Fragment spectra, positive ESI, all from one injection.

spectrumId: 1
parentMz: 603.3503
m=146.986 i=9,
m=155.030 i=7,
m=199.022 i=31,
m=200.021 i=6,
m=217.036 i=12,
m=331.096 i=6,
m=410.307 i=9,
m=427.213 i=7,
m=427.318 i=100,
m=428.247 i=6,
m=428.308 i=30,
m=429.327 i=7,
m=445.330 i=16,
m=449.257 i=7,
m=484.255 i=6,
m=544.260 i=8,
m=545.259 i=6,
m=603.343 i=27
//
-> Ion formula probably C32H52NaO9+. This scan alone may not settle the call. Confidence 0.74. It comes off at 5.6 min.
Peak formulas, by exact mass: 427.318 C26H44NaO3+; 217.036 C8H9O7+; 199.022 C6H8NaO6+

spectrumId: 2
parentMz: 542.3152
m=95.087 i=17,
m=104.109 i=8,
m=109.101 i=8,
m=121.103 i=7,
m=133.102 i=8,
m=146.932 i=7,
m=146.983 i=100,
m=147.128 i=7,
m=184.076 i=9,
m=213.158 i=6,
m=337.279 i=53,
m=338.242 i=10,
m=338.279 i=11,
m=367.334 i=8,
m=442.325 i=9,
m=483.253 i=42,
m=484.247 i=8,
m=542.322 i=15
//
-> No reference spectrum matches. No formula scored well. Fragments with one fitting formula: 133.102 C10H13+, 109.101 C8H13+. It comes off at 5.7 min.

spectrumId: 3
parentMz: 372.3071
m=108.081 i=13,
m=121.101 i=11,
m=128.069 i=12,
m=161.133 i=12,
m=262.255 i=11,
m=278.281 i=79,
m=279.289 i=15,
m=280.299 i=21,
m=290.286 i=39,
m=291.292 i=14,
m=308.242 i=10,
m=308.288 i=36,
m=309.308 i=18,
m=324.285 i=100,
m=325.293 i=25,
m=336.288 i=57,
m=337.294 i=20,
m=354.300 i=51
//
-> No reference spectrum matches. No formula scored well. Losses from the precursor: 2 H2O to 336.288. Fragments with one fitting formula: 161.133 C12H17+, 121.101 C9H13+, 108.081 C7H10N+. It comes off at 5.7 min.

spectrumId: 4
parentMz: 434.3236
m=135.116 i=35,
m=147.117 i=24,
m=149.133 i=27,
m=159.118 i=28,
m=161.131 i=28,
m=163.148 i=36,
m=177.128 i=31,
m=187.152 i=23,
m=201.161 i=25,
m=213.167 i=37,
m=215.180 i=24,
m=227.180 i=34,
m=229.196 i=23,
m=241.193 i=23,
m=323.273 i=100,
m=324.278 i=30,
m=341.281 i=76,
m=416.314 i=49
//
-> Tentatively Glycolithocholic acid, CC(CCC(=O)NCC(=O)O)C1CCC2C3CCC4CC(O)CCC4(C)C3CCC12C (C26H43NO4, [M+H]+). It comes off at 5.7 min.

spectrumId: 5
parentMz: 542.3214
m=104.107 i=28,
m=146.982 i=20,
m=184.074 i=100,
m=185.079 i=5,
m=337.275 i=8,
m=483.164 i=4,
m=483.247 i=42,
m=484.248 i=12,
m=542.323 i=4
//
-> Ion formula probably C26H50NNaO7P+. Likely class: Glycerophospholipids. Confidence 0.87. It comes off at 5.8 min.
Peak formulas, by exact mass: 542.323 C26H50NNaO7P+ precursor; 483.247 C23H41NaO7P+ loss of C3H9N; 337.275 C21H37O3+; 146.982 C2H5NaO4P+; 104.107 C5H14NO+

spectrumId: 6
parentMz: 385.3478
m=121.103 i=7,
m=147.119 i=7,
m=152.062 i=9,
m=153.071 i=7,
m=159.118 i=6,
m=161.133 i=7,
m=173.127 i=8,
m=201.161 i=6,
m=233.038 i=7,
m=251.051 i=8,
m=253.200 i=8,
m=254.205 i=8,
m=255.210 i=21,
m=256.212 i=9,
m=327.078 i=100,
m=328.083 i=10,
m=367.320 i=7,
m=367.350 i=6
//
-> Ion formula C27H45O+; adduct and structure open. This scan alone may not settle the call. Some main peaks are unassigned, so the spectrum may be mixed. It comes off at 6.0 min.

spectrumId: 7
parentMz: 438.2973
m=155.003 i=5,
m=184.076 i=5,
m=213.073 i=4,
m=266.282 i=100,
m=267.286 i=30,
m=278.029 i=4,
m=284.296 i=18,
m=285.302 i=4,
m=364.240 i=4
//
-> Ion formula C21H45NO6P+; adduct and structure open. This scan alone may not settle the call. It comes off at 6.0 min.

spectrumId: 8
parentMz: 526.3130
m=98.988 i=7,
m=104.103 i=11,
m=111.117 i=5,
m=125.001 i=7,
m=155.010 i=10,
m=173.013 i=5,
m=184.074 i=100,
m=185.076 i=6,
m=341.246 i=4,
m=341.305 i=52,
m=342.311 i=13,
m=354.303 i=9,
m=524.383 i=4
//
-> A weak lead: LPS 18:0, C24H48NO9P, [M+H]+. Confidence 0.56. It comes off at 6.5 min.
Peak formulas, by exact mass: 341.305 C21H41O3+; 184.074 C5H15NO4P+; 155.010 C3H8O5P+; 111.117 C8H15+

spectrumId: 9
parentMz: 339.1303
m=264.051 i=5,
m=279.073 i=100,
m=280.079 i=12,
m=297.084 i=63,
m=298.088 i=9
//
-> Ion formula probably C17H18F3N2O2+. Confidence 0.65. It comes off at 7.0 min.
Chance of each structure for C17H17F3N2O2 [M+H]+: Cc1c(Nc2ncccc2C(=O)OC(C)C)cccc1C(F)(F)F (0.24); not listed (0.76)
Peak formulas, by exact mass: 297.084 C14H12F3N2O2+ loss of C3H6; 279.073 C14H10F3N2O+ loss of C3H8O

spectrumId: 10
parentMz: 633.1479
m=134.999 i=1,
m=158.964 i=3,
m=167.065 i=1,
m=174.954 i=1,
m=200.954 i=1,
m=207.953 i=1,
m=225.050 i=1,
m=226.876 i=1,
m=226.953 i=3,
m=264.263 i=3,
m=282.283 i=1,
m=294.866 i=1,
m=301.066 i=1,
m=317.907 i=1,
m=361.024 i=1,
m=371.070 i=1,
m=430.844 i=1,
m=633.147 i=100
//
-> Reads as siloxane background ion. This scan alone may not settle the call. Confidence 0.93. It comes off at 8.2 min.

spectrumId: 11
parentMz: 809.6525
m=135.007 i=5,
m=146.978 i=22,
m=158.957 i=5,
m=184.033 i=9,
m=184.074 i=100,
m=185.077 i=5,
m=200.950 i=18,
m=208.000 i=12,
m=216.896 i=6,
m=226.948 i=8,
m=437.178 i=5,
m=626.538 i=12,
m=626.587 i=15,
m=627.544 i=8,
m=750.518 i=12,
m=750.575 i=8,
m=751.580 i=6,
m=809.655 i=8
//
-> A weak lead: SM 42:4;O2, C47H89N2O6P, [M+H]+. Confidence 0.67. It comes off at 8.2 min.
Peak formulas, by exact mass: 809.655 C47H90N2O6P+ precursor; 751.580 C43H80N2O6P+ loss of C4H10; 750.575 C44H81NO6P+ loss of C3H9N; 626.587 C42H76NO2+; 208.000 C5H7NO6P+; 184.074 C5H15NO4P+

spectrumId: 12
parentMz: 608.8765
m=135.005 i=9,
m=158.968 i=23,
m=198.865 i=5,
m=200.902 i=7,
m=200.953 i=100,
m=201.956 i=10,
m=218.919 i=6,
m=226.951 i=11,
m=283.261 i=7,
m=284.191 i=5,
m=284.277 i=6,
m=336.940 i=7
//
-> Reads as inorganic or metal-containing ion. Confidence 0.80. It comes off at 8.5 min.

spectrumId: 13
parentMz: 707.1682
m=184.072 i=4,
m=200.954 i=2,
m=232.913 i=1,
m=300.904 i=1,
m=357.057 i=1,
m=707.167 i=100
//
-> Reads as siloxane background ion. This scan alone may not settle the call. Confidence 0.93. It comes off at 8.6 min.

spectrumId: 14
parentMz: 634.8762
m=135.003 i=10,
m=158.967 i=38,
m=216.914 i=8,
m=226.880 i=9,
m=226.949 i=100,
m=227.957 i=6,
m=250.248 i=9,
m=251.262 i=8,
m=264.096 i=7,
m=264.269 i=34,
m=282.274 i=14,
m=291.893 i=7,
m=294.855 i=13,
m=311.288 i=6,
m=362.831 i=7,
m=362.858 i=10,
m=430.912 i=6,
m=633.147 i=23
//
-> Reads as inorganic or metal-containing ion. This scan alone may not settle the call. Confidence 0.78. It comes off at 8.7 min.

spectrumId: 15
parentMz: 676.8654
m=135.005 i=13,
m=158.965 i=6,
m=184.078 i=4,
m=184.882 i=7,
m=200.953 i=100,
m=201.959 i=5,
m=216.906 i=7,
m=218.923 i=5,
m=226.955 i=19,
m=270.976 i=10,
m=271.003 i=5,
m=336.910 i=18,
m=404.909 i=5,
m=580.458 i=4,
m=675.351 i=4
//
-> Reads as inorganic or metal-containing ion. Confidence 0.80. It comes off at 8.8 min.

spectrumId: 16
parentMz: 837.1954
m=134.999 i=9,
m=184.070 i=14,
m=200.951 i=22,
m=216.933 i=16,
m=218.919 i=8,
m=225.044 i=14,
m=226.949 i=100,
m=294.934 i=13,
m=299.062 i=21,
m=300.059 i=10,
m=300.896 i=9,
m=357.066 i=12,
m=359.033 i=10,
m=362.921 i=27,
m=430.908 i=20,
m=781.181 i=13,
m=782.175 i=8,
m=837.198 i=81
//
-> Reads as siloxane background ion. This scan alone may not settle the call. Confidence 0.93. It comes off at 8.9 min.

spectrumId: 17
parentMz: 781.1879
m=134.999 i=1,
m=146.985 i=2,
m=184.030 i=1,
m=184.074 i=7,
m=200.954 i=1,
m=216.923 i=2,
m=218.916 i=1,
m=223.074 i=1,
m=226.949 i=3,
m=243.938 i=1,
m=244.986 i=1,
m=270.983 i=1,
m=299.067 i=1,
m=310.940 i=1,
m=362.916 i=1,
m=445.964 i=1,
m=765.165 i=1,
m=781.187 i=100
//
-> Reads as siloxane background ion. This scan alone may not settle the call. Confidence 0.93. It comes off at 9.0 min.

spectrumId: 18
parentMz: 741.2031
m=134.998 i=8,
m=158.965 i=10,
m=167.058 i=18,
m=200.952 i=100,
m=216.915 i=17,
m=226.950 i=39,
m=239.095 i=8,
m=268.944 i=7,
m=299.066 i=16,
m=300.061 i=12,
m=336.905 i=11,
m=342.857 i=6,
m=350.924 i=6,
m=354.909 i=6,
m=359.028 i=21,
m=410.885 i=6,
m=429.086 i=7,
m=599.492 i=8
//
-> Reads as siloxane background ion. This scan alone may not settle the call. Confidence 0.91. It comes off at 9.0 min.

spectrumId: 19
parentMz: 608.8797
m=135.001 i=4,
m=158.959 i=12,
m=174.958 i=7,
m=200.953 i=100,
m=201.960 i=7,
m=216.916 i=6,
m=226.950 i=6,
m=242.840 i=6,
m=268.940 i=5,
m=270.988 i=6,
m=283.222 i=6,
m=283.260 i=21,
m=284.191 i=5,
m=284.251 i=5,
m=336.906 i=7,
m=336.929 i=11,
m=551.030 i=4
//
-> Reads as inorganic or metal-containing ion. Confidence 0.80. It comes off at 9.1 min.

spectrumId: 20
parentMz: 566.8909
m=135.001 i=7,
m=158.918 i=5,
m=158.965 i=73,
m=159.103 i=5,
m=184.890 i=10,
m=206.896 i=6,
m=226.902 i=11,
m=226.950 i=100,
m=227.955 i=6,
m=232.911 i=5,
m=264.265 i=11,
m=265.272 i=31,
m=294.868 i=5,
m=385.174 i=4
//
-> Reads as inorganic or metal-containing ion. This scan alone may not settle the call. Confidence 0.76. It comes off at 9.1 min.

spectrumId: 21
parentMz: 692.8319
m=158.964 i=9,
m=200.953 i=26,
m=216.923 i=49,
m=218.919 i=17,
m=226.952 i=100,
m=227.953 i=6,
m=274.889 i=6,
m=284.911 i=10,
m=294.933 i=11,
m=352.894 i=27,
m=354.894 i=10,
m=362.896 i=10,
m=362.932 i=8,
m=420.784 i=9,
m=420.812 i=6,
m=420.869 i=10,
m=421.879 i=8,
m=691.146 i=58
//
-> Reads as inorganic or metal-containing ion. This scan alone may not settle the call. Confidence 0.78. It comes off at 9.2 min.

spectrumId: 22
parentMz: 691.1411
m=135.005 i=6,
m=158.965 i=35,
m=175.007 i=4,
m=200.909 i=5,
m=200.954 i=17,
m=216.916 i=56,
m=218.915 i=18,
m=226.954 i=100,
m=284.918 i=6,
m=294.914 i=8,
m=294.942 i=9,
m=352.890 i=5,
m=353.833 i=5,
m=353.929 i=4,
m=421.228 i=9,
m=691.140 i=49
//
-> Reads as inorganic or metal-containing ion. This scan alone may not settle the call. Confidence 0.53. It comes off at 9.2 min.

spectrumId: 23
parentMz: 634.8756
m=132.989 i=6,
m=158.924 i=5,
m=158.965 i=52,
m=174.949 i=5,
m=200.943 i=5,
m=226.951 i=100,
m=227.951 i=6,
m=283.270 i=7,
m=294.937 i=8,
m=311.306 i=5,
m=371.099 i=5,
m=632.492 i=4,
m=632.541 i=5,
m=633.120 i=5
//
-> Reads as inorganic or metal-containing ion. Confidence 0.80. It comes off at 9.3 min.

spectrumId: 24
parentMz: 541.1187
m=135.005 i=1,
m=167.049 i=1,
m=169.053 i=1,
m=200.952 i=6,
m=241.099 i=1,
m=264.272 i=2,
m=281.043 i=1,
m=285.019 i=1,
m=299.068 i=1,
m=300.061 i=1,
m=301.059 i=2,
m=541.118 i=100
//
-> Reads as siloxane background ion. This scan alone may not settle the call. Confidence 0.93. It comes off at 9.3 min.

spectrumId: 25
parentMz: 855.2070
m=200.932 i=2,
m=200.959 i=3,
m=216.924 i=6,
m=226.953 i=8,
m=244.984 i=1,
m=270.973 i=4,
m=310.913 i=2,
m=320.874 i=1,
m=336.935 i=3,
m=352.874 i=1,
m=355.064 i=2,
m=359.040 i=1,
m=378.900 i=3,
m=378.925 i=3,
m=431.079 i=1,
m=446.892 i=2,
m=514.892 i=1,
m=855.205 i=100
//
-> Ion formula probably C42H40NaO18+. This scan alone may not settle the call. It comes off at 9.3 min.

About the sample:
Source given for the study: animalia
Acquired on: maXis
Preparation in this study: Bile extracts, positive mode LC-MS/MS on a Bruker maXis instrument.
Material: bile
Method: positive mode LC-MS/MS, maXis
Title: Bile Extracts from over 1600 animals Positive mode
